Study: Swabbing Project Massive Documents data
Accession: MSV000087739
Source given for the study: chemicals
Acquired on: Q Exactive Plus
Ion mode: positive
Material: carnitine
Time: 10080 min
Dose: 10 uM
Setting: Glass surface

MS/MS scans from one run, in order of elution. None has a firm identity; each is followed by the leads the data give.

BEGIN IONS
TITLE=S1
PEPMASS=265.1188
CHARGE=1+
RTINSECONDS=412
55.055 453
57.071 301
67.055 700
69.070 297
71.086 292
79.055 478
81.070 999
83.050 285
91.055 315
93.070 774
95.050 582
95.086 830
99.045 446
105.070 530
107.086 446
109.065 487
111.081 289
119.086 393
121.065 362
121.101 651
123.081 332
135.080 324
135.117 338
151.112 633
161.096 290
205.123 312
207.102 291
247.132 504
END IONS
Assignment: The ion is C13H17N2O4+. This scan alone may not settle the call. (p = 0.93).
Annotated peaks: 207.102 = C12H15O3+ (loss of CH2N2O) | 161.096 = C11H13O+ (loss of C2H4N2O3) | 151.112 = C10H15O+ (loss of C3H2N2O3) | 135.117 = C10H15+ (loss of C3H2N2O4) | 135.080 = C9H11O+ (loss of C4H6N2O3) | 123.081 = C8H11O+ (loss of C5H6N2O3) | 121.065 = C8H9O+ (loss of C5H8N2O3) | 119.086 = C9H11+ (loss of C4H6N2O4) | 111.081 = C7H11O+ (loss of C6H6N2O3) | 109.065 = C7H9O+ (loss of C6H8N2O3) | 107.086 = C8H11+ (loss of C5H6N2O4) | 105.070 = C8H9+ (loss of C5H8N2O4) | 99.045 = C5H7O2+ (loss of C8H10N2O2) | 95.086 = C7H11+ (loss of C6H6N2O4) | 95.050 = C6H7O+ (loss of C7H10N2O3) | 93.070 = C7H9+ (loss of C6H8N2O4) | 91.055 = C7H7+ (loss of C6H10N2O4) | 83.050 = C5H7O+ (loss of C8H10N2O3) | 81.070 = C6H9+ (loss of C7H8N2O4) | 79.055 = C6H7+ (loss of C7H10N2O4) | 71.086 = C5H11+ (loss of C8H6N2O4) | 69.070 = C5H9+ (loss of C8H8N2O4) | 67.055 = C5H7+ (loss of C8H10N2O4) | 57.071 = C4H9+ | 55.055 = C4H7+

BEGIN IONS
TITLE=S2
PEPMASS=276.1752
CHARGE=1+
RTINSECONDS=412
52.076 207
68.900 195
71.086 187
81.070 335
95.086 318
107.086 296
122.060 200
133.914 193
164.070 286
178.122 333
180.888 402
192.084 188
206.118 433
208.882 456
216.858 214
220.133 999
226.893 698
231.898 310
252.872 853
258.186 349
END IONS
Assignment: The ion is C20H22N+. This scan alone may not settle the call.

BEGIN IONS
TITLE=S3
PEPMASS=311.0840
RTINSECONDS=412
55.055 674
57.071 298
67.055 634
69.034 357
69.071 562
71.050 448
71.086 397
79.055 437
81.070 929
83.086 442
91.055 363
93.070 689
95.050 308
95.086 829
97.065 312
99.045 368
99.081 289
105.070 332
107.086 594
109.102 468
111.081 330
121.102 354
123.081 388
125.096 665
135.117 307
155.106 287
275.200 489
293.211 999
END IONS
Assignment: Small ions: 109.102 C8H13+, 107.086 C8H11+, 105.070 C8H9+, 95.086 C7H11+, 95.050 C6H7O+, 93.070 C7H9+, 91.055 C7H7+, 83.086 C6H11+, 81.070 C6H9+, 79.055 C6H7+, 71.086 C5H11+, 71.050 C4H7O+, 69.071 C5H9+, 69.034 C4H5O+, 67.055 C5H7+, 57.071 C4H9+, 55.055 C4H7+. Often a marker: 91.055 (benzyl or tropylium); isomers are possible.

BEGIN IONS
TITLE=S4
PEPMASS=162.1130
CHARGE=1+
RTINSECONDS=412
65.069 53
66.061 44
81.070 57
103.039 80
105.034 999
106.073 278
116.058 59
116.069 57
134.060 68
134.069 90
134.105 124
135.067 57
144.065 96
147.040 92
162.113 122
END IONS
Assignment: Tentative composition C7H16NO3+. Some main peaks are unassigned, so the spectrum may be mixed.

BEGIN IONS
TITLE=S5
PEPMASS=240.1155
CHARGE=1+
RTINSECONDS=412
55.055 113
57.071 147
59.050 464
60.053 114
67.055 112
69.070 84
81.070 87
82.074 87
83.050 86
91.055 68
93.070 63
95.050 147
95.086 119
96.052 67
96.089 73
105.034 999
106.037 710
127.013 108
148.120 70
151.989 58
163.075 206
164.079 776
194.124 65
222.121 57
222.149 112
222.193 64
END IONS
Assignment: Ion C13H19ClNO+, likely [M+H]+ of C13H18ClNO; structure open. This scan alone may not settle the call. (p = 0.79).
Annotated peaks: 105.034 = C7H5O+ (loss of C6H14ClN) | 95.086 = C7H11+ (loss of C6H8ClNO) | 95.050 = C6H7O+ (loss of C7H12ClN) | 93.070 = C7H9+ (loss of C6H10ClNO) | 91.055 = C7H7+ (loss of C6H12ClNO) | 83.050 = C5H7O+ (loss of C8H12ClN) | 81.070 = C6H9+ (loss of C7H10ClNO) | 69.070 = C5H9+ (loss of C8H10ClNO) | 67.055 = C5H7+ (loss of C8H12ClNO) | 59.050 = C3H7O+ (loss of C10H12ClN) | 57.071 = C4H9+ (loss of C9H10ClNO) | 55.055 = C4H7+ (loss of C9H12ClNO)

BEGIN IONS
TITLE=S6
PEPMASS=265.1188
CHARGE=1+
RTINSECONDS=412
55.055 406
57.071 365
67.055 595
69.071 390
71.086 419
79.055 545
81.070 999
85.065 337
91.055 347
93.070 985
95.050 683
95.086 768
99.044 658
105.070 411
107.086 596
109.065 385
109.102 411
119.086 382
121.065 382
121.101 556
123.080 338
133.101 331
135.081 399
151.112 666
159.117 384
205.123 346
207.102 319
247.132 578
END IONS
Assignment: The ion is C13H17N2O4+. This scan alone may not settle the call. (p = 0.93).
Annotated peaks: 207.102 = C12H15O3+ (loss of CH2N2O) | 159.117 = C12H15+ (loss of CH2N2O4) | 151.112 = C10H15O+ (loss of C3H2N2O3) | 135.081 = C9H11O+ (loss of C4H6N2O3) | 133.101 = C10H13+ (loss of C3H4N2O4) | 123.080 = C8H11O+ (loss of C5H6N2O3) | 121.065 = C8H9O+ (loss of C5H8N2O3) | 119.086 = C9H11+ (loss of C4H6N2O4) | 109.102 = C8H13+ (loss of C5H4N2O4) | 109.065 = C7H9O+ (loss of C6H8N2O3) | 107.086 = C8H11+ (loss of C5H6N2O4) | 105.070 = C8H9+ (loss of C5H8N2O4) | 99.044 = C5H7O2+ (loss of C8H10N2O2) | 95.086 = C7H11+ (loss of C6H6N2O4) | 95.050 = C6H7O+ (loss of C7H10N2O3) | 93.070 = C7H9+ (loss of C6H8N2O4) | 91.055 = C7H7+ (loss of C6H10N2O4) | 85.065 = C5H9O+ (loss of C8H8N2O3) | 81.070 = C6H9+ (loss of C7H8N2O4) | 79.055 = C6H7+ (loss of C7H10N2O4) | 71.086 = C5H11+ (loss of C8H6N2O4) | 69.071 = C5H9+ (loss of C8H8N2O4) | 67.055 = C5H7+ (loss of C8H10N2O4) | 57.071 = C4H9+ | 55.055 = C4H7+

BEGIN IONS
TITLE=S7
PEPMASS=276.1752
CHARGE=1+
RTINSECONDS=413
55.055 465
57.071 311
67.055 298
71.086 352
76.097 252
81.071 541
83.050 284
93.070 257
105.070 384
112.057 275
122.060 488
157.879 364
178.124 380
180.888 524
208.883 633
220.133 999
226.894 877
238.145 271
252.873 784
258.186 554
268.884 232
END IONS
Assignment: The ion is C20H22N+. This scan alone may not settle the call.

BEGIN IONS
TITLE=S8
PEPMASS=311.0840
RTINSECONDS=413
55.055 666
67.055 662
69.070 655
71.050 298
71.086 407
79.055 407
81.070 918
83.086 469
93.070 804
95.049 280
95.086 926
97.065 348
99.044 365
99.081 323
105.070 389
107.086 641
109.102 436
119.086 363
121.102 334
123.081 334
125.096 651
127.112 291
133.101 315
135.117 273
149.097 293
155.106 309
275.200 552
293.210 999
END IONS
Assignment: Small ions: 119.086 C9H11+, 109.102 C8H13+, 107.086 C8H11+, 105.070 C8H9+, 95.086 C7H11+, 93.070 C7H9+, 83.086 C6H11+, 81.070 C6H9+, 79.055 C6H7+, 71.086 C5H11+, 71.050 C4H7O+, 69.070 C5H9+, 67.055 C5H7+, 55.055 C4H7+.

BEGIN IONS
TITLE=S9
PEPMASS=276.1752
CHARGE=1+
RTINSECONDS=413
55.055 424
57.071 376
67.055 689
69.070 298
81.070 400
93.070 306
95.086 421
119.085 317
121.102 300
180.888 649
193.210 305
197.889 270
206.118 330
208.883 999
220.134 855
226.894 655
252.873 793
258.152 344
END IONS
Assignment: The ion is C20H22N+. This scan alone may not settle the call.

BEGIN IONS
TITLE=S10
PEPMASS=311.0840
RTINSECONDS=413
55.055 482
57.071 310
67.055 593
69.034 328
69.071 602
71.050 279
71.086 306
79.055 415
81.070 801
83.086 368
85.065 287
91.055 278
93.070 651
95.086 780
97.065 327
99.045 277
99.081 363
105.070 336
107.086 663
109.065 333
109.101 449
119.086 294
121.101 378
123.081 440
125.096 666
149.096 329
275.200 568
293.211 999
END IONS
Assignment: Small ions: 119.086 C9H11+, 109.101 C8H13+, 107.086 C8H11+, 105.070 C8H9+, 99.045 C5H7O2+, 95.086 C7H11+, 93.070 C7H9+, 91.055 C7H7+, 85.065 C5H9O+, 83.086 C6H11+, 81.070 C6H9+, 79.055 C6H7+, 71.086 C5H11+, 71.050 C4H7O+, 69.071 C5H9+, 69.034 C4H5O+, 67.055 C5H7+, 57.071 C4H9+, 55.055 C4H7+. Often a marker: 91.055 (benzyl or tropylium); isomers are possible.

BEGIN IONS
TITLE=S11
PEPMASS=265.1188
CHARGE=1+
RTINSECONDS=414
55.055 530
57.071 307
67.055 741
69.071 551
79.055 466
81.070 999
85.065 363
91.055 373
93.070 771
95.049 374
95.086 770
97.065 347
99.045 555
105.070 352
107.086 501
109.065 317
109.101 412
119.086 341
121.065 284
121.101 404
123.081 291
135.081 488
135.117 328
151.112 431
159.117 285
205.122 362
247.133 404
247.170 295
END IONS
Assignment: The ion is C13H17N2O4+. This scan alone may not settle the call. (p = 0.93).
Annotated peaks: 159.117 = C12H15+ (loss of CH2N2O4) | 151.112 = C10H15O+ (loss of C3H2N2O3) | 135.117 = C10H15+ (loss of C3H2N2O4) | 135.081 = C9H11O+ (loss of C4H6N2O3) | 123.081 = C8H11O+ (loss of C5H6N2O3) | 121.065 = C8H9O+ (loss of C5H8N2O3) | 119.086 = C9H11+ (loss of C4H6N2O4) | 109.101 = C8H13+ (loss of C5H4N2O4) | 109.065 = C7H9O+ (loss of C6H8N2O3) | 107.086 = C8H11+ (loss of C5H6N2O4) | 105.070 = C8H9+ (loss of C5H8N2O4) | 99.045 = C5H7O2+ (loss of C8H10N2O2) | 97.065 = C6H9O+ (loss of C7H8N2O3) | 95.086 = C7H11+ (loss of C6H6N2O4) | 95.049 = C6H7O+ (loss of C7H10N2O3) | 93.070 = C7H9+ (loss of C6H8N2O4) | 91.055 = C7H7+ (loss of C6H10N2O4) | 85.065 = C5H9O+ (loss of C8H8N2O3) | 81.070 = C6H9+ (loss of C7H8N2O4) | 79.055 = C6H7+ (loss of C7H10N2O4) | 69.071 = C5H9+ (loss of C8H8N2O4) | 67.055 = C5H7+ (loss of C8H10N2O4) | 57.071 = C4H9+ | 55.055 = C4H7+

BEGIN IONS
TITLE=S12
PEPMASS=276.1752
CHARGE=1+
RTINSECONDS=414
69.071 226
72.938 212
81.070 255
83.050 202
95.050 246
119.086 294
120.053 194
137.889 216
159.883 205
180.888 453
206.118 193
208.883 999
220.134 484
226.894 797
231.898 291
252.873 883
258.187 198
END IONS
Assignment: The ion is C20H22N+. This scan alone may not settle the call.

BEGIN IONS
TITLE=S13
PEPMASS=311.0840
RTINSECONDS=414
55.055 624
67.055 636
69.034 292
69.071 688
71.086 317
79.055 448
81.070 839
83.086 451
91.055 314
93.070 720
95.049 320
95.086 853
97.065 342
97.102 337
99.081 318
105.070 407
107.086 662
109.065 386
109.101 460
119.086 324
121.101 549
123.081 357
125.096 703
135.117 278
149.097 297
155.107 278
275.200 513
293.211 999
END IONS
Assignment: Small ions: 119.086 C9H11+, 109.101 C8H13+, 107.086 C8H11+, 105.070 C8H9+, 97.102 C7H13+, 95.086 C7H11+, 93.070 C7H9+, 91.055 C7H7+, 83.086 C6H11+, 81.070 C6H9+, 79.055 C6H7+, 71.086 C5H11+, 69.071 C5H9+, 69.034 C4H5O+, 67.055 C5H7+, 55.055 C4H7+. Often a marker: 91.055 (benzyl or tropylium); isomers are possible.

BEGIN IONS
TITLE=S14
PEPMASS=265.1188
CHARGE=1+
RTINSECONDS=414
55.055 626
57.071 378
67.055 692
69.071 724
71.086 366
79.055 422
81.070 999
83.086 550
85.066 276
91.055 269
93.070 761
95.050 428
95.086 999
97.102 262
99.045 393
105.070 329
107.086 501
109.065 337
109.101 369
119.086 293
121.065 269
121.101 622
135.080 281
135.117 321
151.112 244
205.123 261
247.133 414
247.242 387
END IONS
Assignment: The ion is C13H17N2O4+. This scan alone may not settle the call. (p = 0.93).
Annotated peaks: 151.112 = C10H15O+ (loss of C3H2N2O3) | 135.117 = C10H15+ (loss of C3H2N2O4) | 135.080 = C9H11O+ (loss of C4H6N2O3) | 121.065 = C8H9O+ (loss of C5H8N2O3) | 119.086 = C9H11+ (loss of C4H6N2O4) | 109.101 = C8H13+ (loss of C5H4N2O4) | 109.065 = C7H9O+ (loss of C6H8N2O3) | 107.086 = C8H11+ (loss of C5H6N2O4) | 105.070 = C8H9+ (loss of C5H8N2O4) | 99.045 = C5H7O2+ (loss of C8H10N2O2) | 97.102 = C7H13+ (loss of C6H4N2O4) | 95.086 = C7H11+ (loss of C6H6N2O4) | 95.050 = C6H7O+ (loss of C7H10N2O3) | 93.070 = C7H9+ (loss of C6H8N2O4) | 91.055 = C7H7+ (loss of C6H10N2O4) | 85.066 = C5H9O+ (loss of C8H8N2O3) | 83.086 = C6H11+ (loss of C7H6N2O4) | 81.070 = C6H9+ (loss of C7H8N2O4) | 79.055 = C6H7+ (loss of C7H10N2O4) | 71.086 = C5H11+ (loss of C8H6N2O4) | 69.071 = C5H9+ (loss of C8H8N2O4) | 67.055 = C5H7+ (loss of C8H10N2O4) | 57.071 = C4H9+ | 55.055 = C4H7+

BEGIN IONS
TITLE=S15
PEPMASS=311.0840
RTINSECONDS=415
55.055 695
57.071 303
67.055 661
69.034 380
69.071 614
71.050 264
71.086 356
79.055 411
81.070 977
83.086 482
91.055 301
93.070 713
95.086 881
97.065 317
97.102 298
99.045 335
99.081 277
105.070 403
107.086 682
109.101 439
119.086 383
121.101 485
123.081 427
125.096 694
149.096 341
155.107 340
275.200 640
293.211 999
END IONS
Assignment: Small ions: 119.086 C9H11+, 109.101 C8H13+, 107.086 C8H11+, 105.070 C8H9+, 99.081 C6H11O+, 97.102 C7H13+, 95.086 C7H11+, 93.070 C7H9+, 91.055 C7H7+, 83.086 C6H11+, 81.070 C6H9+, 79.055 C6H7+, 71.086 C5H11+, 71.050 C4H7O+, 69.071 C5H9+, 69.034 C4H5O+, 67.055 C5H7+, 57.071 C4H9+, 55.055 C4H7+. Often a marker: 91.055 (benzyl or tropylium); isomers are possible.

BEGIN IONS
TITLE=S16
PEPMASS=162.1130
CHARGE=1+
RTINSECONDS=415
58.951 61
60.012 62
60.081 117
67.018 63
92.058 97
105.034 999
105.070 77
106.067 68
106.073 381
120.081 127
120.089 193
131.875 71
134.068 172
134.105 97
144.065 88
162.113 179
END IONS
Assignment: Tentative composition C7H16NO3+. Some main peaks are unassigned, so the spectrum may be mixed.

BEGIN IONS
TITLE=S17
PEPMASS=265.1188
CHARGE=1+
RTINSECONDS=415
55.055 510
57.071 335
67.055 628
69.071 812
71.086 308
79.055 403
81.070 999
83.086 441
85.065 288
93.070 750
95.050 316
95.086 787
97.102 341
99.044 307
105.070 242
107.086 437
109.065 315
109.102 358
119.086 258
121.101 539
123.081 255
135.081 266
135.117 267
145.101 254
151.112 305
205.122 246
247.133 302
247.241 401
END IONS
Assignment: The ion is C13H17N2O4+. This scan alone may not settle the call. (p = 0.93).
Annotated peaks: 151.112 = C10H15O+ (loss of C3H2N2O3) | 145.101 = C11H13+ (loss of C2H4N2O4) | 135.117 = C10H15+ (loss of C3H2N2O4) | 135.081 = C9H11O+ (loss of C4H6N2O3) | 123.081 = C8H11O+ (loss of C5H6N2O3) | 119.086 = C9H11+ (loss of C4H6N2O4) | 109.102 = C8H13+ (loss of C5H4N2O4) | 109.065 = C7H9O+ (loss of C6H8N2O3) | 107.086 = C8H11+ (loss of C5H6N2O4) | 105.070 = C8H9+ (loss of C5H8N2O4) | 99.044 = C5H7O2+ (loss of C8H10N2O2) | 97.102 = C7H13+ (loss of C6H4N2O4) | 95.086 = C7H11+ (loss of C6H6N2O4) | 95.050 = C6H7O+ (loss of C7H10N2O3) | 93.070 = C7H9+ (loss of C6H8N2O4) | 85.065 = C5H9O+ (loss of C8H8N2O3) | 83.086 = C6H11+ (loss of C7H6N2O4) | 81.070 = C6H9+ (loss of C7H8N2O4) | 79.055 = C6H7+ (loss of C7H10N2O4) | 71.086 = C5H11+ (loss of C8H6N2O4) | 69.071 = C5H9+ (loss of C8H8N2O4) | 67.055 = C5H7+ (loss of C8H10N2O4) | 57.071 = C4H9+ | 55.055 = C4H7+

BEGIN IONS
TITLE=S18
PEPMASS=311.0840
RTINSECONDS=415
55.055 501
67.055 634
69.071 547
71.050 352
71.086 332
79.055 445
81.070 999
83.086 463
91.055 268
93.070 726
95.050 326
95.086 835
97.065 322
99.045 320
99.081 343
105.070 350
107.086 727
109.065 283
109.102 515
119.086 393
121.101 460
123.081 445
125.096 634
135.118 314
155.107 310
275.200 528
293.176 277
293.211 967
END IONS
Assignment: Small ions: 119.086 C9H11+, 109.102 C8H13+, 107.086 C8H11+, 105.070 C8H9+, 95.086 C7H11+, 93.070 C7H9+, 91.055 C7H7+, 83.086 C6H11+, 81.070 C6H9+, 79.055 C6H7+, 71.086 C5H11+, 71.050 C4H7O+, 69.071 C5H9+, 67.055 C5H7+, 55.055 C4H7+. Often a marker: 91.055 (benzyl or tropylium); isomers are possible.

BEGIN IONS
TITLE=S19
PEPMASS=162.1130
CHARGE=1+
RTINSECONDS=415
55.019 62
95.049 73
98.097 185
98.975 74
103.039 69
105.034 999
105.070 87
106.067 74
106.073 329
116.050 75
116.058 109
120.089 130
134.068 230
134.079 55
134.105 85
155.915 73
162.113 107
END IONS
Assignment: Tentative composition C7H16NO3+. Some main peaks are unassigned, so the spectrum may be mixed.
